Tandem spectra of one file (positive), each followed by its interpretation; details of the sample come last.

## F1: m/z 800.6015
strong (>30%): 104.1071 [C5H14NO+] 800.6031 [precursor]
medium (5-30%): 132.1017 [C6H14NO2+]
weak (<5%): 73.0284 86.0966 [C5H12N+] 105.1102 133.1052 178.1070 [C7H16NO4+] 472.3625 [C26H50NO6+] 544.3629 [C32H50NO6+]
Result: Best ion formula, uncertain: C48H82NO8+. tR 21.7 min.

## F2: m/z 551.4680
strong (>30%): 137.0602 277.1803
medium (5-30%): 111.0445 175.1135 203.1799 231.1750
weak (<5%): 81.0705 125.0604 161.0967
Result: Formula candidates: C34H63O5+ 0.82. Under C34H63O5+: main product ions: 277.1803 C17H25O3+, 231.1750 C16H23O+, 203.1799 C15H23+, 137.0602 C8H9O2+, 111.0445 C6H7O2+. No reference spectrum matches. tR 22.1 min.

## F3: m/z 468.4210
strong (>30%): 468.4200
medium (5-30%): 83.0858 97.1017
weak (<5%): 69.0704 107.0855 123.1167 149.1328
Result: Formula candidates: C32H54NO+ 0.89. Top candidate: [M+H]+ of C32H53NO. Under C32H54NO+: peaks explained: 149.1328 C11H17+, 123.1167 C9H15+, 107.0855 C8H11+, 97.1017 C7H13+, 83.0858 C6H11+, 69.0704 C5H9+. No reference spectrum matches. tR 23.1 min.

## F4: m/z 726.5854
strong (>30%): 104.1074 [C5H14NO+] 132.1025 [C6H14NO2+] 726.5859 [precursor]
weak (<5%): 86.0965
Result: Best ion formula, uncertain: C42H80NO8+. tR 23.0 min.

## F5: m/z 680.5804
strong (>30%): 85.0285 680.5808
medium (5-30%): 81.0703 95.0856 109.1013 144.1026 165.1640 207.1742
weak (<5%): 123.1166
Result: Formula candidates: C41H78NO6+ 0.69. Under C41H78NO6+: peaks explained: 207.1742 C14H23O+, 165.1640 C12H21+, 123.1166 C9H15+, 109.1013 C8H13+, 95.0856 C7H11+, 85.0285 C4H5O2+, 81.0703 C6H9+. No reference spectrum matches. tR 22.9 min.

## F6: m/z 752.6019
strong (>30%): 104.1074 [C5H14NO+] 132.1023 [C6H14NO2+] 752.6015 [precursor]
medium (5-30%): 93.0705 [C7H9+] 178.1077 [C7H16NO4+] 294.3174 [C20H40N+] 361.2738 [C23H37O3+] 392.2928
weak (<5%): 81.0701 [C6H9+] 86.0969 [C5H12N+] 105.1106 119.0863 [C9H11+] 129.0549 147.1169 168.0789 203.1798 [C15H23+] 307.3005 [C21H39O+] 330.2792 484.2814 611.5399 [C41H71O3+ (loss of C3H11NO5)] 750.5872
Result: Best ion formula, uncertain: C44H82NO8+. tR 23.0 min.

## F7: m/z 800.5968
strong (>30%): 184.0733 [C5H15NO4P+]
medium (5-30%): 104.1073 [C5H14NO+] 797.6207 800.5958 [precursor]
weak (<5%): 124.9998
Result: Best ion formula, uncertain: C48H83NO6P+. Another ion of the same compound would help confirm this. tR 23.9 min.

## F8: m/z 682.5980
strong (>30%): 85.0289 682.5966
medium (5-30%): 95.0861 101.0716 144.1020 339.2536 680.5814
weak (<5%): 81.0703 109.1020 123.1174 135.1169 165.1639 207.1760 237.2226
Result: Formula candidates: C41H80NO6+ 0.90. Under C41H80NO6+: assigned ions: 339.2536 C20H35O4+, 109.1020 C8H13+, 95.0861 C7H11+, 85.0289 C4H5O2+. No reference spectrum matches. tR 23.5 min.

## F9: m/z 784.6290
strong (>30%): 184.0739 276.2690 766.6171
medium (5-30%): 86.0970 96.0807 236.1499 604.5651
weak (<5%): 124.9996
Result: Precursor loses H2O to 766.6171, C6H12O6 to 604.5651. Small ions: 96.0807 C6H10N+, 86.0970 C5H12N+. Formula: undetermined. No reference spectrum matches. tR 23.4 min.

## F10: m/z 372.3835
strong (>30%): 372.3827 [precursor]
medium (5-30%): 74.0599 [C3H8NO+]
weak (<5%): 249.2331
Result: Best ion formula, uncertain: C23H50NO2+. tR 21.9 min.

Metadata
Source: Orbicella faveolata
Acquired on: impact II
Preparation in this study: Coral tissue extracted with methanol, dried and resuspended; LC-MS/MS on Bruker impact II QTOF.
Setting: ECA
Time: Summer
Material: coral tissue extract
Treatment: amoxicillin and epoxy
Data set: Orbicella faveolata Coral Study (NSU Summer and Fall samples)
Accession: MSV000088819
